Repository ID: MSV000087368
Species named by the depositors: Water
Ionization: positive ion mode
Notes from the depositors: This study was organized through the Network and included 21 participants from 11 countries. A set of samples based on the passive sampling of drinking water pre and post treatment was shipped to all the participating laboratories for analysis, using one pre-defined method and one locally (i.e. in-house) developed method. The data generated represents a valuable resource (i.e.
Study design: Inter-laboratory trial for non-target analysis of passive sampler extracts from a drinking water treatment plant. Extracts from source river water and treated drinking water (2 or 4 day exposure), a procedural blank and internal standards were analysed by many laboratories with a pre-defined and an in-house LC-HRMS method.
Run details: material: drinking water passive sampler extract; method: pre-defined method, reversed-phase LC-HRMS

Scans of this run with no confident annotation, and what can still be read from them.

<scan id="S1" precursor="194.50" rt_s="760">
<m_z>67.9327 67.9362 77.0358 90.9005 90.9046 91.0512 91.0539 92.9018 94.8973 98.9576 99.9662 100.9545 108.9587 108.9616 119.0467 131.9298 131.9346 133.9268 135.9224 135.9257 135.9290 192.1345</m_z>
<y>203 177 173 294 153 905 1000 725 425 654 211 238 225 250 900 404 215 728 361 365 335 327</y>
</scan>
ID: Reads as inorganic or metal-containing ion. A better scan would help confirm this. Confidence 0.78.

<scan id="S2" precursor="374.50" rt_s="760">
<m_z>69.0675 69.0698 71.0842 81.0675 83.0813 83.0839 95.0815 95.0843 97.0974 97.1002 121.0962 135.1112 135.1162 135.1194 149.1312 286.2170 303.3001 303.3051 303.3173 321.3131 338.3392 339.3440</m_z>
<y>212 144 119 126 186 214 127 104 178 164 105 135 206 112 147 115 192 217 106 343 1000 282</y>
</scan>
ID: Fragments with one fitting formula: 69.0698 C5H9+. Formula: undetermined. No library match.

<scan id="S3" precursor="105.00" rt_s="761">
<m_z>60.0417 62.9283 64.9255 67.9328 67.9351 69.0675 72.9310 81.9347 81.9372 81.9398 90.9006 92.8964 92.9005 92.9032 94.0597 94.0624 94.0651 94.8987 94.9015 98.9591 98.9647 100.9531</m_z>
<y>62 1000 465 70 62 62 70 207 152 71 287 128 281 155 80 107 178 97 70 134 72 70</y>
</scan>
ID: Reads as inorganic or metal-containing ion. Confidence 0.80.
